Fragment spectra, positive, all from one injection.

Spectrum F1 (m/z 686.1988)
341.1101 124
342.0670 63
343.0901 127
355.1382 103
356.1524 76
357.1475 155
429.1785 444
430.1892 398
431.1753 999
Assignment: Reads as siloxane background ion. This scan alone may not settle the call. Observed at 61.2 min.

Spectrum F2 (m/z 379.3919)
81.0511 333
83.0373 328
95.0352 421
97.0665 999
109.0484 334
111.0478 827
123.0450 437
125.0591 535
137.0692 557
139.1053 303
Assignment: The ion is C26H51O+. This scan alone may not settle the call. Some main peaks are unassigned, so the spectrum may be mixed. Observed at 61.2 min.

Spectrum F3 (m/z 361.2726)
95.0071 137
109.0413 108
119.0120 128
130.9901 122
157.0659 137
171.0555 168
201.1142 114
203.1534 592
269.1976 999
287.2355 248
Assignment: Ion formula probably C23H37O3+. Some main peaks are unassigned, so the spectrum may be mixed. Observed at 61.3 min.

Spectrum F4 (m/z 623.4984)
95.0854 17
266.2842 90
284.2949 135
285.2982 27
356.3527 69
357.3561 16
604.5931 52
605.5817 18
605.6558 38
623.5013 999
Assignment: Ion formula probably C39H68NaO4+. This ion alone may not settle the call. Observed at 61.3 min.

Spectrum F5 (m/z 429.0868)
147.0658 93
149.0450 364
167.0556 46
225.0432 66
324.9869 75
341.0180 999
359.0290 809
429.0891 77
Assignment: Reads as siloxane background ion. Observed at 61.3 min.

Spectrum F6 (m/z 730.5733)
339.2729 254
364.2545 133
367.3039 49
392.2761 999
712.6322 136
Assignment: The ion is C41H81NO7P+. Observed at 61.4 min.

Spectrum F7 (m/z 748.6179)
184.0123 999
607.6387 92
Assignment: Ion formula probably C42H87NO7P+. This scan alone may not settle the call. Observed at 61.4 min.
Peaks: 607.6387 C41H83O2+ (CH4NO5P lost)

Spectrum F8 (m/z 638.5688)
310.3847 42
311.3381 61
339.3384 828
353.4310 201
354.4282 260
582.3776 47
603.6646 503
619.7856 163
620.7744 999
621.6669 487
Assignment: The ion is C39H76NO5+. This scan alone may not settle the call. Some main peaks are unassigned, so the spectrum may be mixed. Observed at 61.4 min.

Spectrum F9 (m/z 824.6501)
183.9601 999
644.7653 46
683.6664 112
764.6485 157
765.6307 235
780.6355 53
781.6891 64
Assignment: Ion formula probably C48H91NO7P+. This scan alone may not settle the call. Some main peaks are unassigned, so the spectrum may be mixed. Observed at 61.5 min.

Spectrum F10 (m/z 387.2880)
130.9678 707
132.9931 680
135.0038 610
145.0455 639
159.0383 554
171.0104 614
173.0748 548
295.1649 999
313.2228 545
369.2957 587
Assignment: The ion is C25H39O3+. This scan alone may not settle the call. Some main peaks are unassigned, so the spectrum may be mixed. Observed at 61.6 min.

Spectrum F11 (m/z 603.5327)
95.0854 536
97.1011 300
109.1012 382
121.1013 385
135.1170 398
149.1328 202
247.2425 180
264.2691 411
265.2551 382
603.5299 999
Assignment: Fragments with one fitting formula: 149.1328 C11H17+, 135.1170 C10H15+, 121.1013 C9H13+, 109.1012 C8H13+, 97.1011 C7H13+, 95.0854 C7H11+. Observed at 61.6 min.

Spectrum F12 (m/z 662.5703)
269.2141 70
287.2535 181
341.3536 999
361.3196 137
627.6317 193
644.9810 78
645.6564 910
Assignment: Ion formula probably C41H76NO5+. This scan alone may not settle the call. Some main peaks are unassigned, so the spectrum may be mixed. Observed at 61.7 min.

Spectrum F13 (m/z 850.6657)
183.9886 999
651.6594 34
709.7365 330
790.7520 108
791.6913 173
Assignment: Ion formula probably C50H93NO7P+. Observed at 61.7 min.

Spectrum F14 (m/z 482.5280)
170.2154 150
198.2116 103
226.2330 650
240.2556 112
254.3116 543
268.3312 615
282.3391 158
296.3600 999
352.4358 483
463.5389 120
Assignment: The ion is C32H68NO+. This scan alone may not settle the call. Some main peaks are unassigned, so the spectrum may be mixed. Observed at 61.7 min.

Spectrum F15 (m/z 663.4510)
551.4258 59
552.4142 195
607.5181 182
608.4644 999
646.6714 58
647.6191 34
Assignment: The ion is C42H64O4P+. This scan alone may not settle the call. Some main peaks are unassigned, so the spectrum may be mixed. Observed at 61.9 min.

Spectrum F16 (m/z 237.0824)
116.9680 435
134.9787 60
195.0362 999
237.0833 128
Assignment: Reads as calcium adduct ion (CaC8H21O3S+). Observed at 62.0 min.

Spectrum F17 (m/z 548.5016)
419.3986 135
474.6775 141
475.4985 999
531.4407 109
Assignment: The ion is C35H66NO3+. This scan alone may not settle the call. Observed at 62.1 min.

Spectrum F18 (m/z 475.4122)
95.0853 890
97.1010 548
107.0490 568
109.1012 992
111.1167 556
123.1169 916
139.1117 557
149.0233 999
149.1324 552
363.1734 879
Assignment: Ion formula probably C31H55O3+. Observed at 62.2 min.
Peaks: 149.1324 C11H17+ | 139.1117 C9H15O+ | 123.1169 C9H15+ | 111.1167 C8H15+ | 109.1012 C8H13+ | 107.0490 C7H7O+ | 97.1010 C7H13+ | 95.0853 C7H11+
Possible structures for C31H54O3 [M+H]+ (probability): CCC(O)(CCC(C)C1CCC2C3CCC4CC(OC(C)=O)CCC4(C)C3CCC12C)C(C)C (0.11) | CC(=O)OCCC(CCC(C)C1CCC2C3CCC4CCCCC4(CO)C3CCC12C)C(C)C (0.07) | CC(CCC(O)(CO)C(C)C)C1CCC2(C)C3CCC4C(C)(C)C(O)CCC45CC35CCC12C (0.06) | none of these (0.76)

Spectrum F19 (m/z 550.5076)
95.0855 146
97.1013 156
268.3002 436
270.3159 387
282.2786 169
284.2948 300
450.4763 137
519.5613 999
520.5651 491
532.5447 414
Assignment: Fragments with one fitting formula: 97.1013 C7H13+, 95.0855 C7H11+. Observed at 62.3 min.

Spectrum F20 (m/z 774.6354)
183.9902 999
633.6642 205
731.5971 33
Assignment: Ion formula probably C44H89NO7P+. This ion alone may not settle the call. Observed at 62.4 min.

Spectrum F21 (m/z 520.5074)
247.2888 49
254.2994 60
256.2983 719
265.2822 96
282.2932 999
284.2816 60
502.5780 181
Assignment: Ion formula probably C34H66NO2+. Observed at 62.4 min.

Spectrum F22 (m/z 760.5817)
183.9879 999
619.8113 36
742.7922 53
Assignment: The ion is C42H83NO8P+. Observed at 62.4 min.

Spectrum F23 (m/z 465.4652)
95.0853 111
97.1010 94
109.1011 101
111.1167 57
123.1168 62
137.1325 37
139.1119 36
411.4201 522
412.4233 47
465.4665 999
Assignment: Candidate ion formulas, none certain: C31H61O2+ (95% of fragment height). Under C31H61O2+: fragments: 411.4201 C27H55O2+, 139.1119 C9H15O+, 137.1325 C10H17+, 123.1168 C9H15+, 111.1167 C8H15+, 109.1011 C8H13+, 97.1010 C7H13+, 95.0853 C7H11+. Observed at 62.5 min.

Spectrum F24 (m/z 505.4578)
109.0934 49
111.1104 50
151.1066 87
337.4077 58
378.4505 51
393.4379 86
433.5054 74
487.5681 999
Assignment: Ion formula probably C31H62NaO3+. This ion alone may not settle the call. Observed at 62.6 min.

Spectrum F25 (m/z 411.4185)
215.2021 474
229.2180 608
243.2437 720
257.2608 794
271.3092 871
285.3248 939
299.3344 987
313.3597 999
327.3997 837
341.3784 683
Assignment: Ion formula probably C27H55O2+. This scan alone may not settle the call. Some main peaks are unassigned, so the spectrum may be mixed. Observed at 62.6 min.

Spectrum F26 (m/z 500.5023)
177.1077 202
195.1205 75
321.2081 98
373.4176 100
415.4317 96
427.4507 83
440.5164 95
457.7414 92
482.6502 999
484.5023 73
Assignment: Ion formula probably C31H66NO3+. This scan alone may not settle the call. Some main peaks are unassigned, so the spectrum may be mixed. Observed at 62.6 min.

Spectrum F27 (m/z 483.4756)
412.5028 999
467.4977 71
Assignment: Ion formula probably C31H63O3+. This scan alone may not settle the call. Some main peaks are unassigned, so the spectrum may be mixed. Observed at 62.6 min.

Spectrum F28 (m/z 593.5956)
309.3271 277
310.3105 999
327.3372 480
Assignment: Likely CCCCCCCCCCCCCCCCCC(=O)NCCNC(=O)CCCCCCCCCCCCCCCCC or a close isomer (C38H76N2O2, [M+H]+). Likely class: Fatty Acyls. Observed at 62.6 min.
Peaks: 327.3372 C20H43N2O+ | 310.3105 C20H40NO+ | 309.3271 C20H41N2+
Possible structures for C38H76N2O2 [M+H]+ (probability): CCCCCCCCCCCCCCCCCC(=O)NCCNC(=O)CCCCCCCCCCCCCCCCC (0.75) | none of these (0.25)

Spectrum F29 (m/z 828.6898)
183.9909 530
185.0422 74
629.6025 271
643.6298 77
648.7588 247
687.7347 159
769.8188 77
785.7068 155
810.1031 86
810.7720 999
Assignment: Ion formula probably C48H94NO9+. This scan alone may not settle the call. Some main peaks are unassigned, so the spectrum may be mixed. Observed at 62.6 min.

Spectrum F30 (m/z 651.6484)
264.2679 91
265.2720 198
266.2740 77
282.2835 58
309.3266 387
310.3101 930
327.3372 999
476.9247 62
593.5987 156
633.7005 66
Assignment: Reads as inorganic or metal-containing ion. This scan alone may not settle the call. Observed at 62.7 min.

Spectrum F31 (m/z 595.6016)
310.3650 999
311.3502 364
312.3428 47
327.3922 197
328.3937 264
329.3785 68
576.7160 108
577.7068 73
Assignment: Ion formula probably C38H77N2O2+. What was isolated is the M+2 isotope of that ion. Observed at 62.7 min.

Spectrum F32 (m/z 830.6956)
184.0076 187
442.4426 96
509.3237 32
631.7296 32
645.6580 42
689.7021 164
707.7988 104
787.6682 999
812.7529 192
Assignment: Ion formula probably C48H97NO7P+. This scan alone may not settle the call. Some main peaks are unassigned, so the spectrum may be mixed. Observed at 62.8 min.

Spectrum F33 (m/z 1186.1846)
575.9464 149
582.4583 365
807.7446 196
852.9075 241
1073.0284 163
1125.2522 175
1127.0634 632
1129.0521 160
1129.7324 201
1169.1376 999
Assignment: Ion formula probably C76H153N4O4+. This ion alone may not settle the call. Some main peaks are unassigned, so the spectrum may be mixed. Observed at 62.8 min.

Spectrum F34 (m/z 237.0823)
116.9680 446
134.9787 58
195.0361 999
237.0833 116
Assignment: Reads as calcium adduct ion (CaC8H21O3S+). Observed at 63.1 min.

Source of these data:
Organism or sample type: Homo sapiens
Mass spectrometer: LTQ Orbitrap Velos
Material: Calu-3 2B4 cells
Method: lipidomics, positive mode
Treatment: MERS-CoV expressing RFP infection
Time: 18 hours
Data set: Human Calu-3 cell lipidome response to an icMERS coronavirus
